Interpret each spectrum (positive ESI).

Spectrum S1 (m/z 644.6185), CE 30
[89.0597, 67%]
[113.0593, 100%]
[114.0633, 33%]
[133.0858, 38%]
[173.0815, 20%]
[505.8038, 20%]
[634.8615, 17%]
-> Low-mass fragments fit 173.0815 C9H9N4+, 133.0858 C6H13O3+, 113.0593 C6H9O2+, 89.0597 C4H9O2+. The spectrum may be mixed. Retention time: 864 s.

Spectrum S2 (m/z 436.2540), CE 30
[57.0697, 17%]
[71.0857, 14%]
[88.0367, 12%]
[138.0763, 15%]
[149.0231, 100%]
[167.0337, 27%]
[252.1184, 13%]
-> Low-mass fragments fit 71.0857 C5H11+, 57.0697 C4H9+. The spectrum may be mixed. Retention time: 865 s.

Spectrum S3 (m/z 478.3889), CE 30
[59.0606, 11%]
[66.9162, 9%]
[88.1119, 100%] = C5H14N+
[299.8077, 10%]
-> Ion formula probably C29H52NO4+. Likely class: Steroids and steroid derivatives. The spectrum may be mixed. Retention time: 865 s.

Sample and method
Sample origin: Caenorhabditis elegans
Mass spectrometer: Thermo Orbitrap ID-X Tribrid
Material: whole worms (day 1 adults)
Medium: NGM plates with OP50, 51 mM NaCl
Genotype: wild type
Time: day 1 adult
Method: positive mode lipidomics, C18
Sample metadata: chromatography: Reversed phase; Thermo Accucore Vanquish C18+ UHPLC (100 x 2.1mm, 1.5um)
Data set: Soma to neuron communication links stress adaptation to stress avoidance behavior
